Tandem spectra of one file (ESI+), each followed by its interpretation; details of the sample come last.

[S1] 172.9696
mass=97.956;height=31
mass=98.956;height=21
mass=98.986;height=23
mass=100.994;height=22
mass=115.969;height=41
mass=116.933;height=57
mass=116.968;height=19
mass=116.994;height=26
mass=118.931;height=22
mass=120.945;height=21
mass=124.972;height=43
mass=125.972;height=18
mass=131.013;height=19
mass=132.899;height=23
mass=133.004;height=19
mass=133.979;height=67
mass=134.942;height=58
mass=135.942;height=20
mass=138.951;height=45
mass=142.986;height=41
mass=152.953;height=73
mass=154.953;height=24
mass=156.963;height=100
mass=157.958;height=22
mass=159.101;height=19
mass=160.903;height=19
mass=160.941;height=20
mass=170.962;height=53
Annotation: Reads as inorganic or metal-containing ion. (p = 0.65). RT 1.0 min.

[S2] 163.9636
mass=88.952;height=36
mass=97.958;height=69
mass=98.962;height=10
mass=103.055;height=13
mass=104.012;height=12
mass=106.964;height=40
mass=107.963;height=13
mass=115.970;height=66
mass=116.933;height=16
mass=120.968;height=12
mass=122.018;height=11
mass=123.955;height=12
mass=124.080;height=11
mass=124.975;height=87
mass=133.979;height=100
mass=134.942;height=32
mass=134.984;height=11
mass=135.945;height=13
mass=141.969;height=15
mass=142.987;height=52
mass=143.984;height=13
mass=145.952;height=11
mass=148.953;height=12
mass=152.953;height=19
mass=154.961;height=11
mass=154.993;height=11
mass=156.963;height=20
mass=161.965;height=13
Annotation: Reads as inorganic or metal-containing ion. (p = 0.80). RT 1.0 min.

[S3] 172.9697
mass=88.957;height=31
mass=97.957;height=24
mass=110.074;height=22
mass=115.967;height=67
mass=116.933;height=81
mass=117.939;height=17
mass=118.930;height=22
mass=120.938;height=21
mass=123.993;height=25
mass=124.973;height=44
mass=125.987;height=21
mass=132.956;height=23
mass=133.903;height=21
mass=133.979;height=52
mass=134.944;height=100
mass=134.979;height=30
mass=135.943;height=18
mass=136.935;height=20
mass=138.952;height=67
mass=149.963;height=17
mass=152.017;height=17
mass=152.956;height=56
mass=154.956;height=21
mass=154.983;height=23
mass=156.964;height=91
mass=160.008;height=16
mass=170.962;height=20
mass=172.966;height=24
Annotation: Reads as inorganic or metal-containing ion. (p = 0.65). RT 1.1 min.

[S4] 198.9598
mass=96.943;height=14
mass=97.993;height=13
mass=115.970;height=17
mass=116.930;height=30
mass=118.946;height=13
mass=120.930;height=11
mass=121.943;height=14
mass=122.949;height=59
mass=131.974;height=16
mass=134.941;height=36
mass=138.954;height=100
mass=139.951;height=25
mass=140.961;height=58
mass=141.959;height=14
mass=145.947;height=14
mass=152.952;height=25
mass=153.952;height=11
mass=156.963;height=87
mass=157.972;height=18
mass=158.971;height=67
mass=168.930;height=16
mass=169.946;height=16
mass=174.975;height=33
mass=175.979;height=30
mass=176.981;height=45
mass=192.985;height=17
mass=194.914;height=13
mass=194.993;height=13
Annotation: Reads as inorganic or metal-containing ion. (p = 0.80). RT 1.1 min.

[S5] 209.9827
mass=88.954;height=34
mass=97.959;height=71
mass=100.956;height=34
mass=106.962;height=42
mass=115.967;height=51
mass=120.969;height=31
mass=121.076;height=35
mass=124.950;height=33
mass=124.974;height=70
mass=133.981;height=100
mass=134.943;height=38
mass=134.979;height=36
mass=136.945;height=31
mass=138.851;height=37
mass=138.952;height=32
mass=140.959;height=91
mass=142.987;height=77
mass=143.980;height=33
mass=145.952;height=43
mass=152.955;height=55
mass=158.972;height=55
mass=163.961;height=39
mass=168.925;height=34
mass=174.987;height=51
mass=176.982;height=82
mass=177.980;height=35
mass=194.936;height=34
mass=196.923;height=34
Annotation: Reads as inorganic or metal-containing ion. (p = 0.65). RT 1.1 min.

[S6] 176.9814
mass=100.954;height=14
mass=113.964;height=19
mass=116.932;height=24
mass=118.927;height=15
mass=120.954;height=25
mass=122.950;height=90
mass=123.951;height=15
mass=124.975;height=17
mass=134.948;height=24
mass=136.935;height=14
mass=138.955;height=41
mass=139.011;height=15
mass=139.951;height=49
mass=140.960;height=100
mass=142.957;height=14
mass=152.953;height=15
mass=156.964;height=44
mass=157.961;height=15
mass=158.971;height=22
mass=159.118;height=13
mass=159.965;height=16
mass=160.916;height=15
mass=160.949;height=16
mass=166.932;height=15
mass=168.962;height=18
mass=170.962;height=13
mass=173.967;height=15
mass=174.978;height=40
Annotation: Reads as inorganic or metal-containing ion. (p = 0.65). RT 1.1 min.

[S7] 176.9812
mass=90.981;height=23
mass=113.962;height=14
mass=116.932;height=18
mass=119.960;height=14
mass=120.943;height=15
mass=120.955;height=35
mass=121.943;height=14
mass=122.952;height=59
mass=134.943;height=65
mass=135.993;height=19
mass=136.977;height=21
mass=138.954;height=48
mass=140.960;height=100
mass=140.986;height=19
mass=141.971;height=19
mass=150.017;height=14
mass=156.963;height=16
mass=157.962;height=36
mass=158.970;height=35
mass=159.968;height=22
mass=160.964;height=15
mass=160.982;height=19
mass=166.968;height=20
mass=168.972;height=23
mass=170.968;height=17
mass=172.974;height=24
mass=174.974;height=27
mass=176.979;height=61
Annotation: Reads as inorganic or metal-containing ion. (p = 0.65). RT 1.1 min.

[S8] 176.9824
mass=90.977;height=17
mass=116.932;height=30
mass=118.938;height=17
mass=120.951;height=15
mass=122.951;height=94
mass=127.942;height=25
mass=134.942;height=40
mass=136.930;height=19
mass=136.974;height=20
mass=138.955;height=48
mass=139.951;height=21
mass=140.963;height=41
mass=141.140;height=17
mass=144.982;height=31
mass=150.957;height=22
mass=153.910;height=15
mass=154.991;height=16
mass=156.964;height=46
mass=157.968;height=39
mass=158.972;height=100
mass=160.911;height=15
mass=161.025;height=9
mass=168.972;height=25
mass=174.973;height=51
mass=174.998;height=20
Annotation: Reads as inorganic or metal-containing ion. (p = 0.80). RT 1.1 min.

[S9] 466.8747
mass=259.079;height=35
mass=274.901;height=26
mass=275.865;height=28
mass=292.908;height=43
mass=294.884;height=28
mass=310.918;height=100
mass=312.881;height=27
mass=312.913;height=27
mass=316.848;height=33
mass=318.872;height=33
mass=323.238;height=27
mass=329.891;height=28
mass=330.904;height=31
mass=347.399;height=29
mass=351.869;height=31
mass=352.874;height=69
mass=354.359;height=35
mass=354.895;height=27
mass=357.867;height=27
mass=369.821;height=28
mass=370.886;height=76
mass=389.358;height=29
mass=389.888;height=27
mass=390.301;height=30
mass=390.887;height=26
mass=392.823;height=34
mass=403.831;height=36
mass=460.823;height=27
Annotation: Reads as inorganic or metal-containing ion. (p = 0.65). RT 1.2 min.

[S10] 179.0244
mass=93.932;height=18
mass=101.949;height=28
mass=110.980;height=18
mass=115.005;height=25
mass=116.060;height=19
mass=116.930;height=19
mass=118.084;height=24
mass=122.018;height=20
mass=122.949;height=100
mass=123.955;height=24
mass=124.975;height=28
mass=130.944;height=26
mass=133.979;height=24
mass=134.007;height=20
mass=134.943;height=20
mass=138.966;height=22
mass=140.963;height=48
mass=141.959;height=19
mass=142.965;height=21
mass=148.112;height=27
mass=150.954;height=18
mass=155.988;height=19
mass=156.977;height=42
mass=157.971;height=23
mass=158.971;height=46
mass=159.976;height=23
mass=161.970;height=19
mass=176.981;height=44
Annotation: Reads as inorganic or metal-containing ion. (p = 0.65). RT 1.2 min.

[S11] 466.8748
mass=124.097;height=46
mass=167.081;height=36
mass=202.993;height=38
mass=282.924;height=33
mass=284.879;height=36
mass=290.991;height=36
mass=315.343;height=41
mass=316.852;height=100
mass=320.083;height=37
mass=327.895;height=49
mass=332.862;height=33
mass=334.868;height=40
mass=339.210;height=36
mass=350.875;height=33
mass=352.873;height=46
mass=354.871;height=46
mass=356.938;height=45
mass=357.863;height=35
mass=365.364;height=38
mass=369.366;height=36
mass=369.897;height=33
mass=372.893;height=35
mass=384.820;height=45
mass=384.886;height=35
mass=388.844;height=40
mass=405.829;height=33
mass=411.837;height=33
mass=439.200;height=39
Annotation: Reads as inorganic or metal-containing ion. (p = 0.65). RT 1.2 min.

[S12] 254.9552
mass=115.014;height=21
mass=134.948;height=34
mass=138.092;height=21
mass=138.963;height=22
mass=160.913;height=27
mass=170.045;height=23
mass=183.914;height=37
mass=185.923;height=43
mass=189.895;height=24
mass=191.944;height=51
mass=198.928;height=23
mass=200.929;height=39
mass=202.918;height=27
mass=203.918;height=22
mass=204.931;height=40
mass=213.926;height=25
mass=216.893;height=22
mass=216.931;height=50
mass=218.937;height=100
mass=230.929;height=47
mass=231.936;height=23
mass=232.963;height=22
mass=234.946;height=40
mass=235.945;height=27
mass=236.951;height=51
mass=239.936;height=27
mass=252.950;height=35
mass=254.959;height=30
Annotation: Reads as inorganic or metal-containing ion. (p = 0.65). RT 1.2 min.

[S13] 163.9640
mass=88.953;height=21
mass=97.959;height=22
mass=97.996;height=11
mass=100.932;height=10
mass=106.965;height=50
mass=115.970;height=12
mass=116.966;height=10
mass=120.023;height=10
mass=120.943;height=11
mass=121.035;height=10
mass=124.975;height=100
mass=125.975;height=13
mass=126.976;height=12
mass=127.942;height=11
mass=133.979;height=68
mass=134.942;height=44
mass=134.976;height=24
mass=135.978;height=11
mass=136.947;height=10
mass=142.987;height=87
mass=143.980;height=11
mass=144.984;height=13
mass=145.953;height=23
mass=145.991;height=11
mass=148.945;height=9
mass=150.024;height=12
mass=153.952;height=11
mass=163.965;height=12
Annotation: Reads as inorganic or metal-containing ion. (p = 0.80). RT 1.2 min.

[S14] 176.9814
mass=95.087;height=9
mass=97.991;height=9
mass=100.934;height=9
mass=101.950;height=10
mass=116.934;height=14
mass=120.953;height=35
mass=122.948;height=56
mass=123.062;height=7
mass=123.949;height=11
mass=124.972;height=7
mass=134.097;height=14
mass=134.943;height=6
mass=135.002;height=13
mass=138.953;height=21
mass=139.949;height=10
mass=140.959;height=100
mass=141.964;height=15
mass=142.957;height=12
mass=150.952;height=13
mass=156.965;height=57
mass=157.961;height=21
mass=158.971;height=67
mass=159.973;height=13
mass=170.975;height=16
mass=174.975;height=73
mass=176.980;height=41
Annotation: Reads as inorganic or metal-containing ion. (p = 0.80). RT 1.2 min.

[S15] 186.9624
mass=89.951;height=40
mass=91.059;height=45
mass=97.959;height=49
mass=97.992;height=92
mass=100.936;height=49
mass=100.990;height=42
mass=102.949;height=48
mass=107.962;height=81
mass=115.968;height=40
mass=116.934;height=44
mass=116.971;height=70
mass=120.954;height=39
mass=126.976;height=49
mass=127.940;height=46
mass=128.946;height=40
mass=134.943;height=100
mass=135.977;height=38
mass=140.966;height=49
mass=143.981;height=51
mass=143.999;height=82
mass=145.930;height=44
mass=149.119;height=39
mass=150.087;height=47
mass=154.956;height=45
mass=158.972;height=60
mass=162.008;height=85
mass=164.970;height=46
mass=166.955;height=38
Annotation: Reads as inorganic or metal-containing ion. (p = 0.65). RT 1.3 min.

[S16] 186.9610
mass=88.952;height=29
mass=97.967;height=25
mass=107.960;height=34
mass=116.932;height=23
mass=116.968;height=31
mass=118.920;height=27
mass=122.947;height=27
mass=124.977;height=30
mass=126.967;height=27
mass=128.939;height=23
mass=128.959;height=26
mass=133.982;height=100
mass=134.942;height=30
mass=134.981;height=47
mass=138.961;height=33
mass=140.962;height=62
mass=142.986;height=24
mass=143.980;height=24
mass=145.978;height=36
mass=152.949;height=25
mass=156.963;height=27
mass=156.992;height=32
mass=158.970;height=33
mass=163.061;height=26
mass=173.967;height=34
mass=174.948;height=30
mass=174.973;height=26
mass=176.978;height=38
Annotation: Reads as inorganic or metal-containing ion. (p = 0.65). RT 1.3 min.

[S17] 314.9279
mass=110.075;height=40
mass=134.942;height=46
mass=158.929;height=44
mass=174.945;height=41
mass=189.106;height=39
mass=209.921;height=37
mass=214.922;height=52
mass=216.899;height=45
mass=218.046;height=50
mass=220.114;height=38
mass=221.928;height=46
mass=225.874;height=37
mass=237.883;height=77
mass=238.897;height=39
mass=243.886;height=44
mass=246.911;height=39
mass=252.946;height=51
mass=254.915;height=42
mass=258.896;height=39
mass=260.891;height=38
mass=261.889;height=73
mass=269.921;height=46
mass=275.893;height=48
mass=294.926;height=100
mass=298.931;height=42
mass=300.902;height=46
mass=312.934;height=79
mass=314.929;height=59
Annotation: Reads as inorganic or metal-containing ion. (p = 0.65). RT 1.3 min.

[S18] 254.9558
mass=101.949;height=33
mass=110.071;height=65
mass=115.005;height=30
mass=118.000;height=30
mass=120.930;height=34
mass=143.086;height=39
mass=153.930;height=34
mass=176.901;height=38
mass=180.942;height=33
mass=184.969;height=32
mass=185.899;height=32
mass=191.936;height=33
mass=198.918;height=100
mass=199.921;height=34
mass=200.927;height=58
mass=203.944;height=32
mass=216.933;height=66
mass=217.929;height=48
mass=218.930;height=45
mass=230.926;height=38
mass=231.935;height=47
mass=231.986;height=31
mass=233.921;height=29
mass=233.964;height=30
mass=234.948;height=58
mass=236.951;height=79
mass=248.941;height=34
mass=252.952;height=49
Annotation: Reads as inorganic or metal-containing ion. (p = 0.65). RT 1.3 min.

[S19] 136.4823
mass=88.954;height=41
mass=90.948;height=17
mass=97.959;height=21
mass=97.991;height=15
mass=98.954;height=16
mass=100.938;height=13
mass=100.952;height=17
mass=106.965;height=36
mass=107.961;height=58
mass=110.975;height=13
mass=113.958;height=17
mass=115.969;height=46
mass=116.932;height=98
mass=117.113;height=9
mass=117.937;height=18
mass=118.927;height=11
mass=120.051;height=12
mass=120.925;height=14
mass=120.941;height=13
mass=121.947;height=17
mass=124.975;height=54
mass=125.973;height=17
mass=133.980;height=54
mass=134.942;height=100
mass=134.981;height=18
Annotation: Reads as inorganic or metal-containing ion. (p = 0.80). RT 1.3 min.

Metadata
Organism or sample type: Homo sapiens
MS platform: maXis
Preparation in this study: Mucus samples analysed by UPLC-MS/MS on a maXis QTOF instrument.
Study design: Mucus samples from cystic fibrosis patients (paired lung and sinus), non-CF sinusitis patients and healthy controls were profiled by LC-MS/MS. The design allows comparing sample site (lung vs sinus) within patients.
Material: lung mucus (sputum)
Data set: CF sinusitis samples
Repository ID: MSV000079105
